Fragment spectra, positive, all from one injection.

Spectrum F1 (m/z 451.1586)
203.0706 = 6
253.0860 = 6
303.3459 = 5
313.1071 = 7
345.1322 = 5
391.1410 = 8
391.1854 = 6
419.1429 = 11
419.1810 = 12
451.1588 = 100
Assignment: Ion formula probably C22H27O10+. A better scan would help confirm this. (p = 0.68). Retention 7.6 min.
Annotated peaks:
  203.0706 C12H11O3+
  253.0860 C16H13O3+ (loss of C6H14O7)
  313.1071 C18H17O5+ (loss of C4H10O5)
  391.1410 C20H23O8+ (loss of C2H4O2)
  451.1588 C22H27O10+ (precursor)

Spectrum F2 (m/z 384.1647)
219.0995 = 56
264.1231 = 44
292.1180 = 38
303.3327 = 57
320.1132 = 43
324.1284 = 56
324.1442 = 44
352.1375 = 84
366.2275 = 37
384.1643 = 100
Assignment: Mass differences fit C2H4O2 to 324.1442. Retention 7.7 min.

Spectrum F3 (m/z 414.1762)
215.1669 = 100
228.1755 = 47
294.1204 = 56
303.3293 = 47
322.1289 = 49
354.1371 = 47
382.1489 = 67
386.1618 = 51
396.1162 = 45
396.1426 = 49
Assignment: Unassigned. Retention 7.8 min.

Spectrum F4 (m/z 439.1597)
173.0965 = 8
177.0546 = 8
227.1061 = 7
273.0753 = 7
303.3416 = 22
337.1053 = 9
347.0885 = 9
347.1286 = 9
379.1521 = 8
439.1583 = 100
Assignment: Ion formula probably C21H27O10+. This ion alone may not settle the call. (p = 0.82). Retention 7.6 min.
Annotated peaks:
  173.0965 C12H13O+
  177.0546 C10H9O3+
  227.1061 C15H15O2+
  273.0753 C15H13O5+ (loss of C6H14O5)
  439.1583 C21H27O10+ (precursor)

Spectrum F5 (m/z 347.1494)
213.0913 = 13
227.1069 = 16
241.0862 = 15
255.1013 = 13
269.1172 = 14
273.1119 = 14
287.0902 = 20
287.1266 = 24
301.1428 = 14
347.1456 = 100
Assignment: No confident match or formula. Retention 7.9 min.

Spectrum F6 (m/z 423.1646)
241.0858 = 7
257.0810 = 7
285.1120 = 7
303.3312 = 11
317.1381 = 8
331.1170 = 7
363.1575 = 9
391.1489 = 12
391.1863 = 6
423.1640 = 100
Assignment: Ion formula probably C21H27O9+. (p = 0.54). Retention 7.8 min.
Annotated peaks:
  241.0858 C15H13O3+ (loss of C6H14O6)
  257.0810 C15H13O4+ (loss of C6H14O5)
  285.1120 C17H17O4+ (loss of C4H10O5)
  317.1381 C18H21O5+ (loss of C3H6O4)
  331.1170 C18H19O6+ (loss of C3H8O3)
  423.1640 C21H27O9+ (precursor)

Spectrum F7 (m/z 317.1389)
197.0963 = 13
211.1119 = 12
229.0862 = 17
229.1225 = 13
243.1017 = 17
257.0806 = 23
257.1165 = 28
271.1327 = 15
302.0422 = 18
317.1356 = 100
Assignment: Not annotated. Retention 7.8 min.

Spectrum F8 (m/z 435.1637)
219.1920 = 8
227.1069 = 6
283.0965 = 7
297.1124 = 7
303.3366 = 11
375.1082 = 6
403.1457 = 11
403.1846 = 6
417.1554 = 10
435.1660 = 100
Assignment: Ion formula probably C22H27O9+. A better scan would help confirm this. (p = 0.79). Retention 7.7 min.
Annotated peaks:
  227.1069 C15H15O2+
  283.0965 C17H15O4+ (loss of C5H12O5)
  297.1124 C18H17O4+ (loss of C4H10O5)
  375.1082 C19H19O8+ (loss of C3H8O)
  417.1554 C22H25O8+ (loss of H2O)
  435.1660 C22H27O9+ (precursor)

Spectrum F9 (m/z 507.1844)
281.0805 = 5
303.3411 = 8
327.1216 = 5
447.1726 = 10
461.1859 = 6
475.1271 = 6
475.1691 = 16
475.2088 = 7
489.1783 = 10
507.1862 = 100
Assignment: Ion formula probably C23H32NaO11+. A better scan would help confirm this. Retention 7.8 min.

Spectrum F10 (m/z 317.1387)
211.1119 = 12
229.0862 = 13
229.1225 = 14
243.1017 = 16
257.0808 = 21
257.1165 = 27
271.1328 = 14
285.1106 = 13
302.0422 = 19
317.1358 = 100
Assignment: Mass differences fit CH2O2 to 271.1328. Retention 7.9 min.

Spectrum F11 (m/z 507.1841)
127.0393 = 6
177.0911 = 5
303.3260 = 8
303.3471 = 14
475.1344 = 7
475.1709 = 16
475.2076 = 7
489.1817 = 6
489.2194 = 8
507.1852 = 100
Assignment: Ion formula probably C25H31O11+. A better scan would help confirm this. Retention 7.9 min.

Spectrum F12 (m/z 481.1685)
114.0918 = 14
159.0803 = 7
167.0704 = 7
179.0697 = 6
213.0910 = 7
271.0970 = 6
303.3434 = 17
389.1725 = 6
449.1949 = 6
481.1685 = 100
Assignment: Fragments with one fitting formula: 114.0918 C6H12NO+. Retention 7.8 min.

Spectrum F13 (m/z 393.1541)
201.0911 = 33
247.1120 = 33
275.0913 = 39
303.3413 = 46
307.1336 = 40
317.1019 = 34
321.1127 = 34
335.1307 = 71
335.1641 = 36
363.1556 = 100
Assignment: Ion C20H25O8+, likely [M+H]+ of C20H24O8; structure open. A better scan would help confirm this. (p = 0.85). Retention 7.8 min.
Annotated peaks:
  201.0911 C13H13O2+ (loss of C7H12O6)
  247.1120 C18H15O+ (loss of C2H10O7)
  275.0913 C15H15O5+ (loss of C5H10O3)
  317.1019 C17H17O6+ (loss of C3H8O2)
  321.1127 C20H17O4+ (loss of H8O4)

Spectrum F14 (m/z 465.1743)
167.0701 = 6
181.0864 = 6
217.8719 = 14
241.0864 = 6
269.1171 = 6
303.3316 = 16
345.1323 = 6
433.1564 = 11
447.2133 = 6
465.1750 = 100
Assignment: Ion formula probably C23H29O10+. A better scan would help confirm this. (p = 0.76). Retention 7.9 min.
Annotated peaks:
  167.0701 C9H11O3+
  181.0864 C10H13O3+
  241.0864 C15H13O3+
  269.1171 C17H17O3+ (loss of C6H12O7)
  465.1750 C23H29O10+ (precursor)

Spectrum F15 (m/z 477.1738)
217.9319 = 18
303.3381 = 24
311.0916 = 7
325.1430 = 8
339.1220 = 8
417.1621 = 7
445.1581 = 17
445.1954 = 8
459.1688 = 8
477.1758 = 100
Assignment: Ion formula probably C22H30NaO10+. A better scan would help confirm this. Retention 7.8 min.

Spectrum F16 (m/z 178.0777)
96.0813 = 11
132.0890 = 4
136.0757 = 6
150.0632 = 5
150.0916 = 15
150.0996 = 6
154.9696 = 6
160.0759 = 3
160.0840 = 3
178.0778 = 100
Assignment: Not annotated. Retention 7.9 min.

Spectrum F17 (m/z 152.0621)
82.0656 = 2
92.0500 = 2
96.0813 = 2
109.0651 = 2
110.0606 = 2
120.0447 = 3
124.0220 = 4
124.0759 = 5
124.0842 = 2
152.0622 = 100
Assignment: Unknown. Retention 7.8 min.

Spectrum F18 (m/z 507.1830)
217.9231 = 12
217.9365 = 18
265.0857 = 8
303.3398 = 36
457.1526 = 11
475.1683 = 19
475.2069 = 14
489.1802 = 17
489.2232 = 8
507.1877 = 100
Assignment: Ion formula probably C23H32NaO11+. A better scan would help confirm this. Retention 7.6 min.

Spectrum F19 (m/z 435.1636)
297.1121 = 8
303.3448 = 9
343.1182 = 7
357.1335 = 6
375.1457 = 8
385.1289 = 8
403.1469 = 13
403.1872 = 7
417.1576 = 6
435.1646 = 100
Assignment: Ion formula probably C22H27O9+. A better scan would help confirm this. (p = 0.78). Retention 7.8 min.
Annotated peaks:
  297.1121 C18H17O4+ (loss of C4H10O5)
  343.1182 C19H19O6+ (loss of C3H8O3)
  357.1335 C20H21O6+ (loss of C2H6O3)
  375.1457 C20H23O7+ (loss of C2H4O2)
  385.1289 C21H21O7+ (loss of CH6O2)
  435.1646 C22H27O9+ (precursor)

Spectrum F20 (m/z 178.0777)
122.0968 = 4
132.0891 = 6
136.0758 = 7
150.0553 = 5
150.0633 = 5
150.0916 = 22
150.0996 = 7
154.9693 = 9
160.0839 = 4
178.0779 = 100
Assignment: Not annotated. Retention 7.6 min.

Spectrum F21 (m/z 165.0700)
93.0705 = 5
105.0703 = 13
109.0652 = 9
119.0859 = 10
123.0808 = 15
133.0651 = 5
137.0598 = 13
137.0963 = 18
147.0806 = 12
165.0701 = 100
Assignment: No annotation. Retention 7.8 min.

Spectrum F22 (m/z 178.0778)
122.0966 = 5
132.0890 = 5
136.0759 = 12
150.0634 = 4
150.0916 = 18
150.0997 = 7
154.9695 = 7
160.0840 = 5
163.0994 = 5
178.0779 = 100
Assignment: Unknown. Retention 7.8 min.

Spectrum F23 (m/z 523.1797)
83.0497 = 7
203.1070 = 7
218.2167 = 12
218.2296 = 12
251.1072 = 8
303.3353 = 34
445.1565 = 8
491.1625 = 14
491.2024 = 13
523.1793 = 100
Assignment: Fragments with one fitting formula: 83.0497 C5H7O+. Retention 7.7 min.

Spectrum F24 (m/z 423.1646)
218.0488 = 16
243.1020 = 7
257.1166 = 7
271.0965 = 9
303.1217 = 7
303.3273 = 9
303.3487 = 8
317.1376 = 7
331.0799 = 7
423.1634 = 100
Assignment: Ion formula probably C21H27O9+. A better scan would help confirm this. Retention 7.9 min.

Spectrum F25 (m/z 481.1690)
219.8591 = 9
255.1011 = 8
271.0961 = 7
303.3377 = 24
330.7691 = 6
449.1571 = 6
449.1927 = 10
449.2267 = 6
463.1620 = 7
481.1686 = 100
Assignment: Not annotated. Retention 7.9 min.

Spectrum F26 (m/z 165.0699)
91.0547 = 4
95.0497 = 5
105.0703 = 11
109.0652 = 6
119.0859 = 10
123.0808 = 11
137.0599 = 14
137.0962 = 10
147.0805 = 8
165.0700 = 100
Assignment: Fragments with one fitting formula: 91.0547 C7H7+. Retention 7.9 min.

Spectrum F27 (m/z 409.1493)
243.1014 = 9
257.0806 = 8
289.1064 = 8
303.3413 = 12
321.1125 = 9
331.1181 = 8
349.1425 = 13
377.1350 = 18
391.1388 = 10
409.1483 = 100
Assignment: Ion formula probably C20H25O9+. (p = 0.81). Retention 7.6 min.
Annotated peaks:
  243.1014 C15H15O3+ (loss of C5H10O6)
  257.0806 C15H13O4+ (loss of C5H12O5)
  289.1064 C16H17O5+ (loss of C4H8O4)
  331.1181 C18H19O6+ (loss of C2H6O3)
  391.1388 C20H23O8+ (loss of H2O)
  409.1483 C20H25O9+ (precursor)

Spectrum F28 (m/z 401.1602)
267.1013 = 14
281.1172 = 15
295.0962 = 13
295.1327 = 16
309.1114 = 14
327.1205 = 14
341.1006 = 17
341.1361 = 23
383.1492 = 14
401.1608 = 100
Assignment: Ion formula probably C22H25O7+. (p = 0.84). Retention 7.8 min.
Annotated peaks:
  267.1013 C17H15O3+ (loss of C5H10O4)
  281.1172 C18H17O3+ (loss of C4H8O4)
  295.0962 C18H15O4+ (loss of C4H10O3)
  295.1327 C19H19O3+ (loss of C3H6O4)
  383.1492 C22H23O6+ (loss of H2O)
  401.1608 C22H25O7+ (precursor)

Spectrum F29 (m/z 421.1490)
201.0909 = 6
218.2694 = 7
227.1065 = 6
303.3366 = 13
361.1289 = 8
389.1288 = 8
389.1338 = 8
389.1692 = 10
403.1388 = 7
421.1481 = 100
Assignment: Composition C21H25O9+; not identified further. (p = 0.92). Retention 7.6 min.
Annotated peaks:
  201.0909 C13H13O2+
  227.1065 C15H15O2+ (loss of C6H10O7)
  361.1289 C19H21O7+ (loss of C2H4O2)
  403.1388 C21H23O8+ (loss of H2O)
  421.1481 C21H25O9+ (precursor)

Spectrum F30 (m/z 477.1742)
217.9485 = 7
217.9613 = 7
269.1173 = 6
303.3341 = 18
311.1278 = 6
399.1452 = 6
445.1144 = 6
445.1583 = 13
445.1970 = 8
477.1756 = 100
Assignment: Ion formula probably C24H29O10+. A better scan would help confirm this. (p = 0.61). Retention 7.9 min.
Annotated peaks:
  269.1173 C17H17O3+
  311.1278 C19H19O4+ (loss of C5H10O6)
  399.1452 C22H23O7+ (loss of C2H6O3)
  477.1756 C24H29O10+ (precursor)

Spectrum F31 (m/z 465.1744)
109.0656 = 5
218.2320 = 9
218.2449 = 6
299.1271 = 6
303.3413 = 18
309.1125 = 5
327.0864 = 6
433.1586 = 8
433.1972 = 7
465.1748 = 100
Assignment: Fragments with one fitting formula: 109.0656 C7H9O+. Retention 7.8 min.

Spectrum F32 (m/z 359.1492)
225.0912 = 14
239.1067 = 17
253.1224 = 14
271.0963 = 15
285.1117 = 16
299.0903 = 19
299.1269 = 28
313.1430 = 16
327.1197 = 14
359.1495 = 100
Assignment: Composition C20H23O6+; not identified further. (p = 1.00). Retention 7.9 min.
Annotated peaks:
  225.0912 C15H13O2+ (loss of C5H10O4)
  239.1067 C16H15O2+ (loss of C4H8O4)
  253.1224 C17H17O2+ (loss of C3H6O4)
  271.0963 C16H15O4+ (loss of C4H8O2)
  285.1117 C17H17O4+ (loss of C3H6O2)
  313.1430 C19H21O4+ (loss of CH2O2)
  359.1495 C20H23O6+ (precursor)

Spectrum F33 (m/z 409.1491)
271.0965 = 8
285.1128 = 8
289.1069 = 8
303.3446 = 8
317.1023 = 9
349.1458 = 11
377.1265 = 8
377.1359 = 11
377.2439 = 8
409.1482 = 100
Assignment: Ion formula probably C20H25O9+. (p = 0.70). Retention 7.7 min.
Annotated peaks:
  271.0965 C16H15O4+ (loss of C4H10O5)
  285.1128 C17H17O4+ (loss of C3H8O5)
  289.1069 C16H17O5+ (loss of C4H8O4)
  317.1023 C17H17O6+ (loss of C3H8O3)
  409.1482 C20H25O9+ (precursor)

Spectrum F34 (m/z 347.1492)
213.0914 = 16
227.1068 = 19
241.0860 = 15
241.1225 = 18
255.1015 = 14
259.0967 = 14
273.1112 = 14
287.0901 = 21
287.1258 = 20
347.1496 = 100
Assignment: Ion C19H23O6+, likely [M+H]+ of C19H22O6; structure open. (p = 0.84). Retention 7.8 min.
Annotated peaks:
  213.0914 C14H13O2+ (loss of C5H10O4)
  227.1068 C15H15O2+ (loss of C4H8O4)
  241.0860 C15H13O3+ (loss of C4H10O3)
  241.1225 C16H17O2+ (loss of C3H6O4)
  255.1015 C16H15O3+ (loss of C3H8O3)
  259.0967 C15H15O4+ (loss of C4H8O2)
  347.1496 C19H23O6+ (precursor)

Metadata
Listed for the study as a whole: Synechococcus, environmental samples
MS platform: Orbitrap QExactive HF
Preparation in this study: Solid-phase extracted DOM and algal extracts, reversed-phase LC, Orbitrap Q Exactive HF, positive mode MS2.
Material: mixture of algal extract and marine DOM
Title: DOM Interlab-LCMS 2021 - lab15
Repository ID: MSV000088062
